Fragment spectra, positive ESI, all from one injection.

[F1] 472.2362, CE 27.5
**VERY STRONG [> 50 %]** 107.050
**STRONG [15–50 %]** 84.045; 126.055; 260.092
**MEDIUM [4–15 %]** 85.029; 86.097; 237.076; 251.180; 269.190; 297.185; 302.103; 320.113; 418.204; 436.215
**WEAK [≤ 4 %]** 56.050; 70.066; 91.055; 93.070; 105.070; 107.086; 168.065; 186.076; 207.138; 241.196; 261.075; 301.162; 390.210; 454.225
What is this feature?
Tentative composition C23H38NO7S+. (p = 0.53).
Peaks: 84.045: C4H6NO+; 85.029: C4H5O2+; 86.097: C5H12N+; 107.050: C7H7O+; 126.055: C6H8NO2+; 237.076: C12H13O5+; 251.180: C19H23+; 269.190: C19H25O+; 297.185: C20H25O2+; 436.215: C23H34NO5S+

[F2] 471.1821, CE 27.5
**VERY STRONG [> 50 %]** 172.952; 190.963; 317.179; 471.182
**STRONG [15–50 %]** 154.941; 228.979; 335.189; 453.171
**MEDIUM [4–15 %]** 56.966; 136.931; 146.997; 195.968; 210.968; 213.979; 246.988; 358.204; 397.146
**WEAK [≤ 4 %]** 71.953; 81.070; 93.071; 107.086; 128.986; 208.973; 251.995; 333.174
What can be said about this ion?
Likely iron adduct ion: FeC17H39N2O7S+. (p = 0.50).

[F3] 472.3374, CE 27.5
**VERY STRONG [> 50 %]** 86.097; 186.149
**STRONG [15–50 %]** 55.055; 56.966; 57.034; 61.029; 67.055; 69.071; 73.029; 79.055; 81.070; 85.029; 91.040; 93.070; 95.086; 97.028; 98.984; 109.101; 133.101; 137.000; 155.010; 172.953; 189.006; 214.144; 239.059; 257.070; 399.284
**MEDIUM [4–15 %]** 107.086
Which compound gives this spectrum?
By mass alone: 133.101 C10H13+, 109.101 C8H13+, 107.086 C8H11+, 97.028 C5H5O2+, 95.086 C7H11+, 93.070 C7H9+, 91.040 C3H7O3+, 86.097 C5H12N+, 85.029 C4H5O2+, 81.070 C6H9+, 79.055 C6H7+, 73.029 C3H5O2+.

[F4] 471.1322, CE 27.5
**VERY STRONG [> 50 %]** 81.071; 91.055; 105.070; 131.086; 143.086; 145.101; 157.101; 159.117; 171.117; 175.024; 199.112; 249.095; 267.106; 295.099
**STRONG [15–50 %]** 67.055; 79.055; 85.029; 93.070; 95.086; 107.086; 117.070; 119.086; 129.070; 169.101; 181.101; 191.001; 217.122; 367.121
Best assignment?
By mass alone: 171.117 C13H15+, 169.101 C13H13+, 159.117 C12H15+, 157.101 C12H13+, 145.101 C11H13+, 143.086 C11H11+, 131.086 C10H11+, 129.070 C10H9+, 119.086 C9H11+, 117.070 C9H9+, 107.086 C8H11+, 105.070 C8H9+, 95.086 C7H11+, 93.070 C7H9+, 91.055 C7H7+, 85.029 C4H5O2+, 81.071 C6H9+. Formula candidates: C21H27O10S+ (91% of fragment height).

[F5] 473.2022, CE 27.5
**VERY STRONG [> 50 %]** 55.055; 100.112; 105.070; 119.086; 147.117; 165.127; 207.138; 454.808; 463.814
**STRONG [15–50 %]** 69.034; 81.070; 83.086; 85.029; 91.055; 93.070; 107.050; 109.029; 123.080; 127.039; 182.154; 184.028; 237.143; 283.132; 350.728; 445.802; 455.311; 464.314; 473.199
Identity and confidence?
By mass alone: 165.127 C11H17O+, 147.117 C11H15+, 127.039 C6H7O3+, 123.080 C8H11O+, 119.086 C9H11+, 109.029 C6H5O2+, 107.050 C7H7O+, 105.070 C8H9+, 100.112 C6H14N+, 93.070 C7H9+, 91.055 C7H7+, 85.029 C4H5O2+, 83.086 C6H11+, 81.070 C6H9+.

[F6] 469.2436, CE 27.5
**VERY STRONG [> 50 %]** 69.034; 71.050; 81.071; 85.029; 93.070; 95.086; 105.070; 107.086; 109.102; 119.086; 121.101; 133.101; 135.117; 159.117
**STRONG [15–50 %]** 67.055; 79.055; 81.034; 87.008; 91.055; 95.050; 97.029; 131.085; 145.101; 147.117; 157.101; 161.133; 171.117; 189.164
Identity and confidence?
Likely formula C24H36O9 ([M+H]+, ion C24H37O9+). (p = 0.81).
Peaks: 67.055: C5H7+; 69.034: C4H5O+; 71.050: C4H7O+; 79.055: C6H7+; 81.034: C5H5O+; 81.071: C6H9+; 85.029: C4H5O2+; 87.008: C3H3O3+; 91.055: C7H7+; 93.070: C7H9+; 95.050: C6H7O+; 95.086: C7H11+; 97.029: C5H5O2+; 105.070: C8H9+; 107.086: C8H11+; 109.102: C8H13+; 119.086: C9H11+; 121.101: C9H13+; 131.085: C10H11+; 133.101: C10H13+; 135.117: C10H15+; 145.101: C11H13+; 147.117: C11H15+; 157.101: C12H13+; 159.117: C12H15+; 161.133: C12H17+; 171.117: C13H15+; 189.164: C14H21+

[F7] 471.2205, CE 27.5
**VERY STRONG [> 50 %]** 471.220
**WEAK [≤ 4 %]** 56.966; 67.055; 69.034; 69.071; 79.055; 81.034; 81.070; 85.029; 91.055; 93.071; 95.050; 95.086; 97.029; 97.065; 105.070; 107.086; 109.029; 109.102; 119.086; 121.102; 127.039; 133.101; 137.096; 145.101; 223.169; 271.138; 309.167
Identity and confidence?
Tentative composition C21H36NaO10+. (p = 0.63).
Peaks: 67.055: C5H7+; 69.034: C4H5O+; 69.071: C5H9+; 79.055: C6H7+; 81.034: C5H5O+; 81.070: C6H9+; 85.029: C4H5O2+; 91.055: C7H7+; 93.071: C7H9+; 95.050: C6H7O+; 95.086: C7H11+; 97.029: C5H5O2+; 97.065: C6H9O+; 105.070: C8H9+; 107.086: C8H11+; 109.029: C6H5O2+; 109.102: C8H13+; 119.086: C9H11+; 121.102: C9H13+; 127.039: C6H7O3+; 133.101: C10H13+; 137.096: C9H13O+; 145.101: C11H13+; 223.169: C14H23O2+; 309.167: C15H26NaO5+; 471.220: C21H36NaO10+ (precursor)

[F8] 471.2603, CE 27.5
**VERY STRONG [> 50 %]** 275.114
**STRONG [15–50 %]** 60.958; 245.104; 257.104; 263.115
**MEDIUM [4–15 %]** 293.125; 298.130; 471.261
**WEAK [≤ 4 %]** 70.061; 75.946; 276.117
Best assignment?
Formula candidates: C25H35N4O5+ (66% of fragment height).

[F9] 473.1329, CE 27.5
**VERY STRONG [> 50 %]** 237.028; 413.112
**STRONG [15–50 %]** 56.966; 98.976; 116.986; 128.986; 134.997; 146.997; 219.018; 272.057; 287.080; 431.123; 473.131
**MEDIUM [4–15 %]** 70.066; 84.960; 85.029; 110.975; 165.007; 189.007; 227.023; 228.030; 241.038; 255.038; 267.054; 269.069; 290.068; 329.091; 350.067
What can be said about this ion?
Losses from the precursor: C2H2O to 431.123, C2H4O2 to 413.112. By mass alone: 85.029 C4H5O2+.

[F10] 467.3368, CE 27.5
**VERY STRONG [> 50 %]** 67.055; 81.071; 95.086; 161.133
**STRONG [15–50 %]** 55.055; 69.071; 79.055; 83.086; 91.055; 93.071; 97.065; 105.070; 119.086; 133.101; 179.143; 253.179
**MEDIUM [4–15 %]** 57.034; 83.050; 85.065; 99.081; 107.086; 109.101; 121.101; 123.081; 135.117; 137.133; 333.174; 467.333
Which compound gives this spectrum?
Tentative composition C27H47O6+. (p = 0.69).
Peaks: 55.055: C4H7+; 57.034: C3H5O+; 67.055: C5H7+; 69.071: C5H9+; 79.055: C6H7+; 81.071: C6H9+; 83.050: C5H7O+; 83.086: C6H11+; 85.065: C5H9O+; 91.055: C7H7+; 93.071: C7H9+; 95.086: C7H11+; 97.065: C6H9O+; 99.081: C6H11O+; 105.070: C8H9+; 107.086: C8H11+; 109.101: C8H13+; 119.086: C9H11+; 121.101: C9H13+; 123.081: C8H11O+; 133.101: C10H13+; 135.117: C10H15+; 137.133: C10H17+; 161.133: C12H17+; 179.143: C12H19O+; 253.179: C15H25O3+; 467.333: C27H47O6+ (precursor)

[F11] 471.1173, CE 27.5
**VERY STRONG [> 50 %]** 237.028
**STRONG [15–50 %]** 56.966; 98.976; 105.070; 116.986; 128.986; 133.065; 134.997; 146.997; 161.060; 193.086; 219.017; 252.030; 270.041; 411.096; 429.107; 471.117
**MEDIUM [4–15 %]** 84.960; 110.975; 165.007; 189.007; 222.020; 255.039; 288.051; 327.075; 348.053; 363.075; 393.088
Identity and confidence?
Losses from the precursor: C2H4O2 to 411.096. By mass alone: 105.070 C8H9+.

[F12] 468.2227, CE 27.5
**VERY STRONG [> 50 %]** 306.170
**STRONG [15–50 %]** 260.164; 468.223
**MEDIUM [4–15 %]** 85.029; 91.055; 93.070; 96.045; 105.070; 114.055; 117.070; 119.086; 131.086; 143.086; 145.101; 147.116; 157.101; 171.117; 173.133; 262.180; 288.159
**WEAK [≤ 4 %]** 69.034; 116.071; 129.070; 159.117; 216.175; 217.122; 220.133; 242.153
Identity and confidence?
Likely formula C23H33NO9 ([M+H]+, ion C23H34NO9+). (p = 0.82).
Peaks: 85.029: C4H5O2+; 91.055: C7H7+; 93.070: C7H9+; 96.045: C5H6NO+; 105.070: C8H9+; 114.055: C5H8NO2+; 117.070: C9H9+; 119.086: C9H11+; 131.086: C10H11+; 143.086: C11H11+; 145.101: C11H13+; 147.116: C11H15+; 157.101: C12H13+; 171.117: C13H15+; 173.133: C13H17+; 260.164: C16H22NO2+; 262.180: C16H24NO2+; 288.159: C17H22NO3+; 306.170: C17H24NO4+; 468.223: C23H34NO9+ (precursor)

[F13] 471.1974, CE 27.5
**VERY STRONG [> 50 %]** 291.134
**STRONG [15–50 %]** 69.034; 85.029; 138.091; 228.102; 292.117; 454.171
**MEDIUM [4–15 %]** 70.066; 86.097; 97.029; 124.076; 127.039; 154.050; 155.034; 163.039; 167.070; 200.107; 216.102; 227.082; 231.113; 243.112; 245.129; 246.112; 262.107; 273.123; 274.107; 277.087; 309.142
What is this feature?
Tentative composition C21H31N2O10+. (p = 0.78).
Peaks: 69.034: C4H5O+; 70.066: C4H8N+; 85.029: C4H5O2+; 86.097: C5H12N+; 97.029: C5H5O2+; 124.076: C7H10NO+; 127.039: C6H7O3+; 138.091: C8H12NO+; 154.050: C7H8NO3+; 155.034: C7H7O4+; 163.039: C9H7O3+; 167.070: C9H11O3+; 200.107: C13H14NO+; 216.102: C13H14NO2+; 227.082: C13H11N2O2+; 228.102: C14H14NO2+; 231.113: C13H15N2O2+; 243.112: C14H15N2O2+; 245.129: C14H17N2O2+; 246.112: C14H16NO3+; 273.123: C15H17N2O3+; 291.134: C15H19N2O4+; 454.171: C21H28NO10+

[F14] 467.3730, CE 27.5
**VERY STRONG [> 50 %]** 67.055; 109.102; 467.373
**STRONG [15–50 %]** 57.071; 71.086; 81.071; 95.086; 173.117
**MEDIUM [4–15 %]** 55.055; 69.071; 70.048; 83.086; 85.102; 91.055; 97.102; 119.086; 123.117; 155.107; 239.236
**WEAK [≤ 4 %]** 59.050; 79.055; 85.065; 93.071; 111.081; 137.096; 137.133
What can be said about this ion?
Tentative composition C28H51O5+. (p = 0.81).
Peaks: 55.055: C4H7+; 57.071: C4H9+; 67.055: C5H7+; 69.071: C5H9+; 71.086: C5H11+; 81.071: C6H9+; 83.086: C6H11+; 85.102: C6H13+; 91.055: C7H7+; 95.086: C7H11+; 97.102: C7H13+; 109.102: C8H13+; 119.086: C9H11+; 123.117: C9H15+; 155.107: C9H15O2+; 173.117: C9H17O3+; 467.373: C28H51O5+ (precursor)

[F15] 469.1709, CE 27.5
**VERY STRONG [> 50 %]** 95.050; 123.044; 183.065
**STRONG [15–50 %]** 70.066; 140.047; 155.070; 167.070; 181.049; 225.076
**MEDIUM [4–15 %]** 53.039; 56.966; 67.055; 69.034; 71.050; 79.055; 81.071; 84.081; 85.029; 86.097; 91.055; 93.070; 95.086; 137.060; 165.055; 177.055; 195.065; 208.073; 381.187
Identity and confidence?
By mass alone: 155.070 C8H11O3+, 123.044 C7H7O2+, 95.086 C7H11+, 95.050 C6H7O+, 93.070 C7H9+, 86.097 C5H12N+, 85.029 C4H5O2+, 84.081 C5H10N+, 81.071 C6H9+, 79.055 C6H7+.

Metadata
Species named by the depositors: Taraxacum mongolicum
Mass spectrometer: Q Exactive
Title: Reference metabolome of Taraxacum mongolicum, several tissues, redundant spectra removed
